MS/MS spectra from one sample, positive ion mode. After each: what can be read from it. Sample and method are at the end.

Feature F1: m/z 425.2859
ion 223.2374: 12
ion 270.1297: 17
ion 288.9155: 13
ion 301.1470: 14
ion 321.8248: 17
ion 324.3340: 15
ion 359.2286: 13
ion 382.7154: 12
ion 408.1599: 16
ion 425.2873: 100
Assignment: Ion formula probably C22H42NaO6+. Another ion of the same compound would help confirm this. Much of the strong signal is not assigned to this ion. Elutes at 7.4 min.

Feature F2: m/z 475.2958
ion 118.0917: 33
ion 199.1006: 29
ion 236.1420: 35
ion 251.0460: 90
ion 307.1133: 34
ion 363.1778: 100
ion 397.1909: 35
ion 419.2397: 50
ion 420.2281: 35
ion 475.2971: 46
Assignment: Ion formula probably C28H44O4P+. Much of the strong signal is not assigned to this ion. Elutes at 7.5 min.

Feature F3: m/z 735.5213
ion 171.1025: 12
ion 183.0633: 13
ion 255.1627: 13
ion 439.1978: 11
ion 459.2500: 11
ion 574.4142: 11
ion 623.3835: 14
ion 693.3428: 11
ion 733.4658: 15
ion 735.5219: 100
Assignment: Ion formula probably C37H76NaO12+. Another ion of the same compound would help confirm this. Elutes at 7.6 min.

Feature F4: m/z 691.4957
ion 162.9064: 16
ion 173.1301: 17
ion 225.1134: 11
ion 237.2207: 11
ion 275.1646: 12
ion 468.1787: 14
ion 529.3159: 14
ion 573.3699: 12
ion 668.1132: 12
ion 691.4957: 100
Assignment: Ion formula probably C35H72NaO11+. Another ion of the same compound would help confirm this. Elutes at 7.6 min.

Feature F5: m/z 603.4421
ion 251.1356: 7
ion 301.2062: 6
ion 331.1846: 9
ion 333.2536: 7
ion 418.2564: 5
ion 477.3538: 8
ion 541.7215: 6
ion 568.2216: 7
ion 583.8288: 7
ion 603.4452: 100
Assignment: Composition C31H64NaO9+; not identified further. Another ion of the same compound would help confirm this. Elutes at 7.6 min.

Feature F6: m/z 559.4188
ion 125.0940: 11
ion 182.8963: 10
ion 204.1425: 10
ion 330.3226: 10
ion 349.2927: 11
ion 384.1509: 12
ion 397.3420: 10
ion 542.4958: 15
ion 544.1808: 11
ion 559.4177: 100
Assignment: Composition C29H60NaO8+; not identified further. Another ion of the same compound would help confirm this. Elutes at 7.6 min.

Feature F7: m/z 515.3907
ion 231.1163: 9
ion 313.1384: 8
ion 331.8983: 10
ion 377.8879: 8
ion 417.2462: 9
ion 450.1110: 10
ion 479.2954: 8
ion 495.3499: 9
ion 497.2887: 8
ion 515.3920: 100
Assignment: Composition C27H56NaO7+; not identified further. Another ion of the same compound would help confirm this. Elutes at 7.7 min.

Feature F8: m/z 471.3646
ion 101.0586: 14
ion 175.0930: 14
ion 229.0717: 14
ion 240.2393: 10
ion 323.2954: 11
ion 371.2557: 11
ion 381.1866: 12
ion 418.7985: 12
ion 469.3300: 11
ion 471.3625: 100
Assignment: Composition C25H52NaO6+; not identified further. Another ion of the same compound would help confirm this. Elutes at 7.7 min.

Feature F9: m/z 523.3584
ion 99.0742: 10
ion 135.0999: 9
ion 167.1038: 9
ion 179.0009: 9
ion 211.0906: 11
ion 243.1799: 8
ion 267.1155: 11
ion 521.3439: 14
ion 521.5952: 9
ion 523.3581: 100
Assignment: Ion formula probably C28H52NaO7+. Another ion of the same compound would help confirm this. Elutes at 7.8 min.

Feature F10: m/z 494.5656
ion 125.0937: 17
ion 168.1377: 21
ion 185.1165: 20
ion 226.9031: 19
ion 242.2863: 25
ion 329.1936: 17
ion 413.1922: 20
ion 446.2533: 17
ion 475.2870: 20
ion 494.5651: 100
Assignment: Ion formula probably C34H72N+. Much of the strong signal is not assigned to this ion. Elutes at 7.8 min.

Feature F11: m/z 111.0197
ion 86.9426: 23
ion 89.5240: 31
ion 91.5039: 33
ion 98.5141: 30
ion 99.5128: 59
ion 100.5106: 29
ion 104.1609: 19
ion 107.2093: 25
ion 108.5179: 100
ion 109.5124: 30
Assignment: Ion formula probably C2H8O3P+. A better scan would help confirm this. Much of the strong signal is not assigned to this ion. Elutes at 8.0 min.

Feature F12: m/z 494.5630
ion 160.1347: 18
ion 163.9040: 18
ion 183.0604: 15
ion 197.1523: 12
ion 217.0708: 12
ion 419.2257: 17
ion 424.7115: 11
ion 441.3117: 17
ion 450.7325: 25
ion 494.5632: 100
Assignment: Ion formula probably C34H72N+. A better scan would help confirm this. Much of the strong signal is not assigned to this ion. Elutes at 8.2 min.

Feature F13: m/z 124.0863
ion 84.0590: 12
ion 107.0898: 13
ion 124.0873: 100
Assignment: Composition C6H10N3+; not identified further. A better scan would help confirm this. Elutes at 8.7 min.

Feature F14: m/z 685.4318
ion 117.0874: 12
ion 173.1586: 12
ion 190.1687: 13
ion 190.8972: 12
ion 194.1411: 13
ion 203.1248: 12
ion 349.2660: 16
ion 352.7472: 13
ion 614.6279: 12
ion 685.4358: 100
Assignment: Composition C42H63NaO4P+; not identified further. Another ion of the same compound would help confirm this. Elutes at 8.9 min.

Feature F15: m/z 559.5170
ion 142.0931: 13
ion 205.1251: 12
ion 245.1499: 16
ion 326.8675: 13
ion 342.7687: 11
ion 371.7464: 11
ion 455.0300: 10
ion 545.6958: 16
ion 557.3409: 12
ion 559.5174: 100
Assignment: Composition C34H68N2NaO2+; not identified further. Another ion of the same compound would help confirm this. Elutes at 8.9 min.

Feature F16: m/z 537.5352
ion 200.8774: 11
ion 208.8899: 11
ion 281.3018: 17
ion 282.2437: 14 (C17H32NO2+)
ion 282.2777: 100 (C18H36NO+)
ion 283.2812: 51
ion 299.3037: 25 (C18H39N2O+)
ion 446.7163: 12
ion 447.7271: 11
ion 537.5368: 53 (C34H69N2O2+ precursor)
Assignment: Tentatively N-[2-(hexadecanoylamino)ethyl]hexadecanamide, CCCCCCCCCCCCCCCC(=O)NCCNC(=O)CCCCCCCCCCCCCCC or a related isomer (C34H68N2O2, [M+H]+). Estimated probability 0.68. Elutes at 8.9 min.
Structure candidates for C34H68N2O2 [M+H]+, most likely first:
- 0.68 N-[2-(hexadecanoylamino)ethyl]hexadecanamide, CCCCCCCCCCCCCCCC(=O)NCCNC(=O)CCCCCCCCCCCCCCC
- 0.32 none of these

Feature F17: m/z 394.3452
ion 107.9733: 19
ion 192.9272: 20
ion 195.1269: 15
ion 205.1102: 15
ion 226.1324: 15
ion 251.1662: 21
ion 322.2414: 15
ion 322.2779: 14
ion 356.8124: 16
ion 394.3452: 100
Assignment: Ion formula probably C28H44N+. A better scan would help confirm this. Elutes at 9.0 min.

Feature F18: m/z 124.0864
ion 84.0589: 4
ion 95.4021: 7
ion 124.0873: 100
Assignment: Composition C6H10N3+; not identified further. A better scan would help confirm this. Elutes at 9.3 min.

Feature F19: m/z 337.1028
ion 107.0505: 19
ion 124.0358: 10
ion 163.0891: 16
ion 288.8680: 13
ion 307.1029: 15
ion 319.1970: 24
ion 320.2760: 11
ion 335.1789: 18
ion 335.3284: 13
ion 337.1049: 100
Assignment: Ion formula probably C18H18NaO5+. Another ion of the same compound would help confirm this. Elutes at 9.6 min.

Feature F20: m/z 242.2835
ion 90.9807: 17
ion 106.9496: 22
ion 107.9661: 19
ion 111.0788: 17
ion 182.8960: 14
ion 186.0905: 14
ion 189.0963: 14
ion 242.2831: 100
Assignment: Ion formula probably C16H36N+. Elutes at 9.7 min.

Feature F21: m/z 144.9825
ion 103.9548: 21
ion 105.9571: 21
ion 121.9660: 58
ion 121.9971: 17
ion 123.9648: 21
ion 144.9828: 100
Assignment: Ion formula probably C5H2N2NaS+. A better scan would help confirm this. Elutes at 9.8 min.

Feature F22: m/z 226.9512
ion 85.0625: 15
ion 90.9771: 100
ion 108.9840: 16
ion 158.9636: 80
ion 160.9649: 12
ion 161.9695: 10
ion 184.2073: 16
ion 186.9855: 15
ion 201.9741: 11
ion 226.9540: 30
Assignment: Likely salt cluster ion: C3H3O6Na4+. A better scan would help confirm this. Estimated probability 0.95. Elutes at 10.0 min.

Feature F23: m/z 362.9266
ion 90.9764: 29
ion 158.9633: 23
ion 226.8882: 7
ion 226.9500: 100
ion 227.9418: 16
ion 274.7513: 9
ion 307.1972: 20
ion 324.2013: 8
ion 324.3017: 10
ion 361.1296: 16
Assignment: Reads as inorganic or metal-containing ion. Estimated probability 0.80. Elutes at 10.0 min.

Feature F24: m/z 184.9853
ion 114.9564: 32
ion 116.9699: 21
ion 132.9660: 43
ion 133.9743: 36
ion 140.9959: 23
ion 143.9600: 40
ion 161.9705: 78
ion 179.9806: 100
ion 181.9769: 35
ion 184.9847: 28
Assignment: Reads as inorganic or metal-containing ion. A better scan would help confirm this. Estimated probability 0.78. Elutes at 10.0 min.

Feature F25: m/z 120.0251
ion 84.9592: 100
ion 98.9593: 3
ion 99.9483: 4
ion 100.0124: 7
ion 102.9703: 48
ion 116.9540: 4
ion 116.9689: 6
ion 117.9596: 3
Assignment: Reads as inorganic or metal-containing ion. Estimated probability 0.80. Elutes at 10.0 min.

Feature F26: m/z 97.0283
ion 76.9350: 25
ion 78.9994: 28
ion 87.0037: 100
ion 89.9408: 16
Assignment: Ion C5H5O2+, likely [M+H]+ of C5H4O2; structure open. Much of the strong signal is not assigned to this ion. Elutes at 10.0 min.

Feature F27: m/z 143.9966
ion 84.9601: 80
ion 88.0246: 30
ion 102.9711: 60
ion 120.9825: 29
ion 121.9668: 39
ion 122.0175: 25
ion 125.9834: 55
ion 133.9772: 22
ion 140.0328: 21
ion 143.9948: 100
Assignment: Reads as inorganic or metal-containing ion. Estimated probability 0.80. Elutes at 10.0 min.

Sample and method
MS platform: maXis
Run type: blank
Method: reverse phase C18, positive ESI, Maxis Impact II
Dataset: Lululemon clothes study
Repository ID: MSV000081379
